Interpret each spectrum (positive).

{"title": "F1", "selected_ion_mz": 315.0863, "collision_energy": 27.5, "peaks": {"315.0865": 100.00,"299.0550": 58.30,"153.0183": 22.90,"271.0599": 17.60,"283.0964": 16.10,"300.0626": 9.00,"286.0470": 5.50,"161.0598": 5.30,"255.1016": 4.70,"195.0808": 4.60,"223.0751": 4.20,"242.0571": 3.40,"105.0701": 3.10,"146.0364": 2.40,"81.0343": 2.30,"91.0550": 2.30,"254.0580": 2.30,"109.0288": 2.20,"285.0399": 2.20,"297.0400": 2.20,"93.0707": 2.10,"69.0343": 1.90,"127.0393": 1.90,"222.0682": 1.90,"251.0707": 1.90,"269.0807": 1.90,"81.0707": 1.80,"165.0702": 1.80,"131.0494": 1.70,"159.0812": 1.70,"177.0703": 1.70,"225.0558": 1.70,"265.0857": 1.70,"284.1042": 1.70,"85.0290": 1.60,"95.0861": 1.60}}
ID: [M+H]+ of C17H14O6; probably 4'-methylchrysoeriol, COc1ccc(-c2cc(=O)c3c(O)cc(O)cc3o2)cc1OC or a near isomer. Likely class: Flavonoids.
Ranked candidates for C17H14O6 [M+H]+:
4'-methylchrysoeriol, COc1ccc(-c2cc(=O)c3c(O)cc(O)cc3o2)cc1OC (0.40)
not listed (0.60)

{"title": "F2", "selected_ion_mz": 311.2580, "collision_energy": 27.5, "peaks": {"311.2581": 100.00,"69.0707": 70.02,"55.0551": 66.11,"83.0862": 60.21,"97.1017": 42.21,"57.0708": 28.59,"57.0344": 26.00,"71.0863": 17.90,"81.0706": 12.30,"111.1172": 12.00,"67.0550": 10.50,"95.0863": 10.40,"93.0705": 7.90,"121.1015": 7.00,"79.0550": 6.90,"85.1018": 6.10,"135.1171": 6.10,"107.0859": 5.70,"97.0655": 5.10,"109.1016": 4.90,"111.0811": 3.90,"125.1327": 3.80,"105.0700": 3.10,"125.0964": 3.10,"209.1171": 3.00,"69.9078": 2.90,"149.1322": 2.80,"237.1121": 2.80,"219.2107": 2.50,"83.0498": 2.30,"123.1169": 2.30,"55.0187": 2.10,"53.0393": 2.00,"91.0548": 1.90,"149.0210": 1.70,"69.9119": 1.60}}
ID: Tentatively the lipid MG 16:1 (C19H36O4, [M+H-H2O]+).

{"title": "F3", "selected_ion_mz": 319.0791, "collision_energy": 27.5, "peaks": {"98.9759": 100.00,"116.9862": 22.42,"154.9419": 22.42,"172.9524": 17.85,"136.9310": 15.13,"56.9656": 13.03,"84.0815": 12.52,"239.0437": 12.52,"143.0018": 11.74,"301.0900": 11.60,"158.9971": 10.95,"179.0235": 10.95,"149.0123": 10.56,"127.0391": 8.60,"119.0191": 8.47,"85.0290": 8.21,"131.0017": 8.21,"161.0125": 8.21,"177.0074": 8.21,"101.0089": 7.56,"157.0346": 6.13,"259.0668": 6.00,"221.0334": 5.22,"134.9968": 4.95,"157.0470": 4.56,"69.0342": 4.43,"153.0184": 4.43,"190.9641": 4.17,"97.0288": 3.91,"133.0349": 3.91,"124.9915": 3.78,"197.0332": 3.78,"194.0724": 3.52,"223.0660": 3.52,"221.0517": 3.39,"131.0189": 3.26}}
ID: Fragments with one fitting formula: 127.0391 C6H7O3+, 85.0290 C4H5O2+. No confident formula. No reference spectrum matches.

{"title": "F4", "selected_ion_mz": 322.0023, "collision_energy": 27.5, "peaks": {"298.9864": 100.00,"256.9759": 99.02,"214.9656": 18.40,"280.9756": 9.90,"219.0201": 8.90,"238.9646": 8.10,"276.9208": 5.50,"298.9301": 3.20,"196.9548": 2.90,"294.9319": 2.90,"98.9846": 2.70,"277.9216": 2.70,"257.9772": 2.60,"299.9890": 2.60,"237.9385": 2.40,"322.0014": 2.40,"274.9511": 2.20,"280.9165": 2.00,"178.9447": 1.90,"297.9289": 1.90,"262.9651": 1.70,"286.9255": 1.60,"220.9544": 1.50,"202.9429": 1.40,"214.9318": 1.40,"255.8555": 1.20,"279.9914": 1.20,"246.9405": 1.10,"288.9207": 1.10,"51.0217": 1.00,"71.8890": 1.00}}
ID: Likely inorganic or metal-containing ion.

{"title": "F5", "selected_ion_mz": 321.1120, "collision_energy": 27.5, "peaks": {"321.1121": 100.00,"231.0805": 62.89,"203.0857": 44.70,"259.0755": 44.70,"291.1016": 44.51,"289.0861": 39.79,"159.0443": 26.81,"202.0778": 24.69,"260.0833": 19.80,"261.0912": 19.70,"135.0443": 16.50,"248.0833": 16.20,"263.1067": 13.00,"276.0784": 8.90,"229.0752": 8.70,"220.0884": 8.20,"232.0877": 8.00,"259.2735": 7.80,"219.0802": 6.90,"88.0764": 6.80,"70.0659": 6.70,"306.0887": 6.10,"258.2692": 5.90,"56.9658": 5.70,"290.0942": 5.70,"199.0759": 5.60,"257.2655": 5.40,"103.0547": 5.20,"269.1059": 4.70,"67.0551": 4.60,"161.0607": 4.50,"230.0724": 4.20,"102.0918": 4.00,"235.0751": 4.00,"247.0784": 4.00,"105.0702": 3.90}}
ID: Neutral losses: CH2O to 291.1016, CH4O to 289.0861, C2H4O2 to 261.0912. Fragments with one fitting formula: 105.0702 C8H9+, 103.0547 C8H7+, 102.0918 C5H12NO+. No confident formula. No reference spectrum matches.

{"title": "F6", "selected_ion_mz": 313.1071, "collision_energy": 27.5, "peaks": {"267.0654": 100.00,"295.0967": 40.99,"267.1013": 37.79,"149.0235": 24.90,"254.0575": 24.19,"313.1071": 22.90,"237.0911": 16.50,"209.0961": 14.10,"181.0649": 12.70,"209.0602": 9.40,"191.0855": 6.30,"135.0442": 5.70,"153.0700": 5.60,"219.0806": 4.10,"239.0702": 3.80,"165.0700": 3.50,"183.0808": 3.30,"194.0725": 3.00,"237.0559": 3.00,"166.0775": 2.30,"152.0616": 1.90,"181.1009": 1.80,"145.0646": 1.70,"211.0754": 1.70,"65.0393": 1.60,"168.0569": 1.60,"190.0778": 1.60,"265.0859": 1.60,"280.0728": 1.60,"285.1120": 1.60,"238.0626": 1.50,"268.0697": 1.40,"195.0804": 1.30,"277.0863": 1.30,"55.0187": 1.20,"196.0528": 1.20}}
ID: Neutral losses: H2O to 295.0967, CH2O2 to 267.1013, C2H6O to 267.0654, C5H8O4 to 181.0649. Tentatively OCCCc1cc(O)c2oc(-c3ccc4c(c3)OCO4)cc2c1 or a related isomer (C18H16O5, [M+H]+). Likely class: 2-arylbenzofuran flavonoids.
Ranked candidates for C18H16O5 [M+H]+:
OCCCc1cc(O)c2oc(-c3ccc4c(c3)OCO4)cc2c1 (0.39)
not listed (0.61)

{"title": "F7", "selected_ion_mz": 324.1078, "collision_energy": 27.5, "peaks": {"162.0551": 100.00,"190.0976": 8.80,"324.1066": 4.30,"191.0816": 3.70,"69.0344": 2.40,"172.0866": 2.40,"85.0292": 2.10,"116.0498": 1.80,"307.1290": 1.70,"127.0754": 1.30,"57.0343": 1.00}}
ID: Neutral losses: C6H10O5 to 162.0551. C15H18NO7+; most likely C15H17NO7 as [M+H]+. No structure assigned.

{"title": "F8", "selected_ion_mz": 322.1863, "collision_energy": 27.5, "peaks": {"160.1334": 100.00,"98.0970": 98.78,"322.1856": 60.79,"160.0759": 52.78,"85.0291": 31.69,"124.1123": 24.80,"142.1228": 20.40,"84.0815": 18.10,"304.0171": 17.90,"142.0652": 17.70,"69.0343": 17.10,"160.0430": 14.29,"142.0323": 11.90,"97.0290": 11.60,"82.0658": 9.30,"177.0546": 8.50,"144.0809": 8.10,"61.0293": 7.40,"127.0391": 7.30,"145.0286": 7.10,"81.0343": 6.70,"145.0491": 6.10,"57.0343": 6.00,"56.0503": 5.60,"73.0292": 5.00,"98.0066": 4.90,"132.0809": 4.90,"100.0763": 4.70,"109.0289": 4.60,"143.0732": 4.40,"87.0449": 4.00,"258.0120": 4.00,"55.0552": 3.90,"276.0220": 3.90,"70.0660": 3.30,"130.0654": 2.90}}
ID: Neutral losses: C6H10O5 to 160.1334, C6H12O6 to 142.1228. Ion formula probably C14H28NO7+.
Ranked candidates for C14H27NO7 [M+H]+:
CCC1CCC(O)C(COC2OC(CO)C(O)C(O)C2O)N1 (0.15)
CCCCCCNC(=O)COC1OC(CO)C(O)C(O)C1O (0.09)
not listed (0.76)

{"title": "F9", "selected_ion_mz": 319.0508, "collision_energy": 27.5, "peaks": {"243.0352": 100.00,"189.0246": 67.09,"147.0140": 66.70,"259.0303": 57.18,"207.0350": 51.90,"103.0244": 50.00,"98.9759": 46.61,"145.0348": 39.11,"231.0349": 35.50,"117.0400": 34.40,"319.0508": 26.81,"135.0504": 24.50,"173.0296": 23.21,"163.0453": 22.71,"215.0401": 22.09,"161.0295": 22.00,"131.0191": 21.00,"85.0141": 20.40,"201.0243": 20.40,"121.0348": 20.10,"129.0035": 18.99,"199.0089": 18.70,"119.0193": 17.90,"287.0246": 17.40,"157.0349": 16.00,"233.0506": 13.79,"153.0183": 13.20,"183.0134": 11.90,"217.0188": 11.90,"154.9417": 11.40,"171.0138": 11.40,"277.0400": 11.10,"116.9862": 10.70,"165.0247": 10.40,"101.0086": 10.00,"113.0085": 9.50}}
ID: Neutral losses: CH4O to 287.0246, C2H2O to 277.0400, C2H4O2 to 259.0303, C3H2O3 to 233.0506. No confident formula. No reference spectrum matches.

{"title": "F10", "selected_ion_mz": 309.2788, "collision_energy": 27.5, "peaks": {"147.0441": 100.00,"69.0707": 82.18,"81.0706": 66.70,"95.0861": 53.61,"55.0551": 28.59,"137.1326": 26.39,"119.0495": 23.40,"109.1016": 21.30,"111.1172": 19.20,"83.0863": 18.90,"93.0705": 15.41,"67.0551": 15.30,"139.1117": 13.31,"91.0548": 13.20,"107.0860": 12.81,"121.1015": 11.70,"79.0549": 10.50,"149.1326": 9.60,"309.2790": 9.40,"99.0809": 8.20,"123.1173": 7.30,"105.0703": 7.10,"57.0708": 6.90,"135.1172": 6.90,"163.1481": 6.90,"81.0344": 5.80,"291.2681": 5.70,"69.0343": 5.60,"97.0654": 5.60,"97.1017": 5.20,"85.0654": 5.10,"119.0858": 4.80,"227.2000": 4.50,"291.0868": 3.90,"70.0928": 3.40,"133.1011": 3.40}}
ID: Fragments: 137.1326 C10H17+, 109.1016 C8H13+, 95.0861 C7H11+, 81.0706 C6H9+, 69.0707 C5H9+, 55.0551 C4H7+. The ion is C20H37O2+.

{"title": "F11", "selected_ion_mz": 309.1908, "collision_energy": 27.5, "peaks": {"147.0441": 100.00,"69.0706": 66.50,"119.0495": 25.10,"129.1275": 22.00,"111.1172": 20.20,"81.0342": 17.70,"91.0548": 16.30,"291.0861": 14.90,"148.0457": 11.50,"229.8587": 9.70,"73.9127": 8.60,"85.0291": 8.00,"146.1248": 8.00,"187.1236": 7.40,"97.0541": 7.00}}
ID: Neutral losses: C6H12O6 to 129.1275. Fragments with one fitting formula: 129.1275 C8H17O+, 111.1172 C8H15+, 91.0548 C7H7+. No confident formula. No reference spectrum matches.

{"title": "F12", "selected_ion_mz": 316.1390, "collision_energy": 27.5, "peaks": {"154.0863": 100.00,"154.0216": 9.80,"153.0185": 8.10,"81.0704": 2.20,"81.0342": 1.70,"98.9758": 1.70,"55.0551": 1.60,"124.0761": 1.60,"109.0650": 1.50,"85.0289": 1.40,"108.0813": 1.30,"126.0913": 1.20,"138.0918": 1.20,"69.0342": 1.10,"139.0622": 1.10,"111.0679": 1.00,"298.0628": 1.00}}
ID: Neutral losses: C6H10O5 to 154.0863. C14H22NO7+; most likely C14H21NO7 as [M+H]+. No structure assigned.

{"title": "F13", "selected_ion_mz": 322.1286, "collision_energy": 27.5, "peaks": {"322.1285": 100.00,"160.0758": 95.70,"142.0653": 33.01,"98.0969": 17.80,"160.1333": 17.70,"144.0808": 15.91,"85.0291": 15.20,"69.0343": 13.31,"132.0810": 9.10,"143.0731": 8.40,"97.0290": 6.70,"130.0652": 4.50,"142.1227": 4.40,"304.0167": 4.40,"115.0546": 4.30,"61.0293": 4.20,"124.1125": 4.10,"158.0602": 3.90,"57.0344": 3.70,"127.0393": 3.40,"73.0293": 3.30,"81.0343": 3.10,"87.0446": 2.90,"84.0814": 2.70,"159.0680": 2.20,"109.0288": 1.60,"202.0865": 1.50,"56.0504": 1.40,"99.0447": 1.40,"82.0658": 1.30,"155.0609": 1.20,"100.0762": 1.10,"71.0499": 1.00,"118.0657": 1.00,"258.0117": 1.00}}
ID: Neutral losses: C6H10O5 to 160.0758, C6H12O6 to 142.0653. Assigned ions: 160.0758 C10H10NO+, 142.0653 C10H8N+, 98.0969 C6H12N+. C16H20NO6+; most likely C16H19NO6 as [M+H]+. No structure assigned.

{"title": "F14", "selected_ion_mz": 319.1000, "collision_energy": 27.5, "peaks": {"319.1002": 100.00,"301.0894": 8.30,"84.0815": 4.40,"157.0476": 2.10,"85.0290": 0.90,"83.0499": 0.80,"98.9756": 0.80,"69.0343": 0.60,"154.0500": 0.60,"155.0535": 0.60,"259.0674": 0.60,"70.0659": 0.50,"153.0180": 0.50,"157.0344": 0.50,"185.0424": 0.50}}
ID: Neutral losses: H2O to 301.0894, C6H10O5 to 157.0476. Fragments with one fitting formula: 154.0500 C7H8NO3+, 85.0290 C4H5O2+. No confident formula. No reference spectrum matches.

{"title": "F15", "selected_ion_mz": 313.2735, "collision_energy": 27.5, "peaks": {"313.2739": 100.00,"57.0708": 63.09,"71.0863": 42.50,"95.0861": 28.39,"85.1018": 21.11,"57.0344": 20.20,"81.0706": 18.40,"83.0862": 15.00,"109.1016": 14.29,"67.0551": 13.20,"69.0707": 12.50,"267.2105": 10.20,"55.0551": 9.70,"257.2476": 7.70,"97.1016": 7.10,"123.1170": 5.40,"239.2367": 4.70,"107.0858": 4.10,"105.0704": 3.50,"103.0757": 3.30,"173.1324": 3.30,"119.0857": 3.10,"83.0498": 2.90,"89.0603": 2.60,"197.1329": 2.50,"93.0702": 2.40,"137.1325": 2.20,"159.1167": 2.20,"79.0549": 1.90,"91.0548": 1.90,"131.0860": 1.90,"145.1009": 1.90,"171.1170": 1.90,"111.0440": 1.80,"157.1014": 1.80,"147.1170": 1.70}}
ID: Main product ions: 95.0861 C7H11+, 85.1018 C6H13+, 81.0706 C6H9+, 71.0863 C5H11+, 57.0708 C4H9+, 57.0344 C3H5O+. Probably MG 16:0, C19H38O4, as [M+H-H2O]+.

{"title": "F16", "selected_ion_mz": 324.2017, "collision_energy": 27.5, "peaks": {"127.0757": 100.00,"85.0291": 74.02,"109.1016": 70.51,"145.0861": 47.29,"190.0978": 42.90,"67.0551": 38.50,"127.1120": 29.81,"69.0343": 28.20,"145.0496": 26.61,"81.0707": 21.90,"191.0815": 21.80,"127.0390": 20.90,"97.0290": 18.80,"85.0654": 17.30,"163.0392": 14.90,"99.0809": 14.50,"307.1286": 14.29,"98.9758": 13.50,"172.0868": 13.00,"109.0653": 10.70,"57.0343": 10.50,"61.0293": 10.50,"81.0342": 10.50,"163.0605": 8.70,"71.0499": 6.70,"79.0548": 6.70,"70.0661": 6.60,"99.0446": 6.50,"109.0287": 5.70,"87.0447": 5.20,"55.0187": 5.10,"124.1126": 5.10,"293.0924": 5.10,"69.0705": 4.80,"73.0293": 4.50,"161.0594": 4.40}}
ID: Ion formula probably C14H30NO7+. The call may need more than this one scan.

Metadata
Organism listed for the study: Punica granatum
Instrument: Q Exactive
Title: Reference metabolome of Punica granatum, several tissues, redundant spectra removed
